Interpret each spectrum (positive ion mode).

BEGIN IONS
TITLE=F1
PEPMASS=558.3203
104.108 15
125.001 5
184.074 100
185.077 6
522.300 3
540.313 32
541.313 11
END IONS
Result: Ion C28H49NO8P+, likely [M+H]+ of C28H48NO8P; structure open. Likely class: Glycerophospholipids. RT = 335 s.
Annotated peaks: 104.108 = C5H14NO+; 125.001 = C2H6O4P+; 184.074 = C5H15NO4P+; 540.313 = C28H47NO7P+

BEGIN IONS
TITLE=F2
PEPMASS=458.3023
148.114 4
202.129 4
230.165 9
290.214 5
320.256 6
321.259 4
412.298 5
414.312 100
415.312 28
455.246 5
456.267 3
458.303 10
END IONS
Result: Precursor loses CO2 to 414.312. Tentative formulas, best first: C26H40N3O4+ 0.71. Top candidate: [M+H]+ of C26H39N3O4. Under C26H40N3O4+: peaks explained: 414.312 C25H40N3O2+, 412.298 C25H38N3O2+, 320.256 C15H34N3O4+, 290.214 C18H28NO2+. RT = 345 s

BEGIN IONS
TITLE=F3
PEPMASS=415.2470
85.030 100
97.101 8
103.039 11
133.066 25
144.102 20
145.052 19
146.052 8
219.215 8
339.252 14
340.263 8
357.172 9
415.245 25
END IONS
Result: Tentative composition C23H36NaO5+. This ion alone may not settle the call. Some main peaks are unassigned, so the spectrum may be mixed. RT = 401 s

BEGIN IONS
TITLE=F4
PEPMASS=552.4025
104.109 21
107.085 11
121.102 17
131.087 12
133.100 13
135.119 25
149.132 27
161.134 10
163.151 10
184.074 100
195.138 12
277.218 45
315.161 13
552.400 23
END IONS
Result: Ion C28H59NO7P+, likely [M+H]+ of C28H58NO7P; structure open. Likely class: Glycerophospholipids. This scan alone may not settle the call. RT = 471 s.
Annotated peaks: 107.085 = C8H11+; 121.102 = C9H13+; 131.087 = C10H11+; 161.134 = C12H17+; 184.074 = C5H15NO4P+; 195.138 = C12H19O2+; 277.218 = C18H29O2+; 552.400 = precursor

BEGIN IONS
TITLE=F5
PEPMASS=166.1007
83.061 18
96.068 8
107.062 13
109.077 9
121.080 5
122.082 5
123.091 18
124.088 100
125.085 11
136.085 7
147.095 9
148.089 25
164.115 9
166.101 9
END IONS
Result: Low-mass fragments fit 107.062 C6H7N2+. RT = 788 s

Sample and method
Source given for the study: food metagenome
MS platform: maXis
Material: large herring 21
Method: dilution 5x
Title: GFOP - subsets - Qemistree
